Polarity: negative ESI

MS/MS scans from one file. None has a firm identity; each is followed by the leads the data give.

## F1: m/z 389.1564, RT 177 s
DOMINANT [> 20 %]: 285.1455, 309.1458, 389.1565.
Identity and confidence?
Likely formula C16H26N2O9 ([M-H]-, ion C16H25N2O9-). Class: Carboxylic acids and derivatives. This scan alone may not settle the call. (p = 0.82).
Peaks:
m/z 285.1455 C13H21N2O5- (loss of C3H4O4)
m/z 309.1458 C15H21N2O5- (loss of CH4O4)
m/z 389.1565 C16H25N2O9- precursor

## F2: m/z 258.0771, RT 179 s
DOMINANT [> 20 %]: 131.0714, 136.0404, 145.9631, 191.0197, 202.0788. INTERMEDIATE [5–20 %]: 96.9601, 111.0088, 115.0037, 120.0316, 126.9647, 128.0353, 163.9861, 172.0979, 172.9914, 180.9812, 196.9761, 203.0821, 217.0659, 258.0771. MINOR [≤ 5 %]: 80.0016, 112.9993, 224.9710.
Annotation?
The ion is C14H12NO4-. May be an in-source fragment. Much of the strong signal is not assigned to this ion.

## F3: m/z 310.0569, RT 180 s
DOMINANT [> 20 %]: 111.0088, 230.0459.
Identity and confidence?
Tentative composition C13H12NO8-. (p = 0.72).
Peaks:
m/z 111.0088 C5H3O3- (loss of C8H9NO5)
m/z 230.0459 C12H8NO4- (loss of CH4O4)

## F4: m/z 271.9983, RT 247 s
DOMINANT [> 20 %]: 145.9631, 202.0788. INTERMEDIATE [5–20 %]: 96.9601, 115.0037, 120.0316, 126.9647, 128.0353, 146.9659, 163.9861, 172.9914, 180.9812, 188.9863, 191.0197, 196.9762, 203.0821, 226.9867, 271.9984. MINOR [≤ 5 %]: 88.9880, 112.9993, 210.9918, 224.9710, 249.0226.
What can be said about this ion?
Fragments with one fitting formula: 128.0353 C5H6NO3-, 115.0037 C4H3O4-.

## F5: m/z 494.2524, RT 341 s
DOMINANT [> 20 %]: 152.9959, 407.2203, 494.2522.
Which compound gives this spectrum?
Tentatively the lipid LPS 16:1 (C22H42NO9P, [M-H]-). (p = 0.68).
Peaks:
m/z 152.9959 C3H6O5P-
m/z 407.2203 C19H36O7P- (loss of C3H5NO2)
m/z 494.2522 C22H41NO9P- precursor

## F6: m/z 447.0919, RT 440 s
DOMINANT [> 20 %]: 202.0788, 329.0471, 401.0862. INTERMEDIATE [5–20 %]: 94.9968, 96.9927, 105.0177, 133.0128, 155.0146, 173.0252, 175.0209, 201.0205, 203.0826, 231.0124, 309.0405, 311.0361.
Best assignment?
Mass differences fit CH2O2 to 401.0862.

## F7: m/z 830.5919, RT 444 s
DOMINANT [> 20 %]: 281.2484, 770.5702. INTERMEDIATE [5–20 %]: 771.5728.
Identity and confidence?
Likely formula C44H84NO8P ([M+HCOO]-, ion C45H85NO10P-). Class: Glycerophospholipids. (p = 0.94).
Peaks:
m/z 281.2484 C18H33O2-
m/z 770.5702 C43H81NO8P- (loss of C2H4O2)

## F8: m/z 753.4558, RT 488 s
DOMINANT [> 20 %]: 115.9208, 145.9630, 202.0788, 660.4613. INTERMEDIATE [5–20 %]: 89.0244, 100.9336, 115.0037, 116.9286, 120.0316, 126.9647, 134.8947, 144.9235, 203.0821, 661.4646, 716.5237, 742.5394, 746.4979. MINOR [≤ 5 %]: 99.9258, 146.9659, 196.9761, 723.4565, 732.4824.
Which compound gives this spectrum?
Fragments with one fitting formula: 115.0037 C4H3O4-, 89.0244 C3H5O3-.
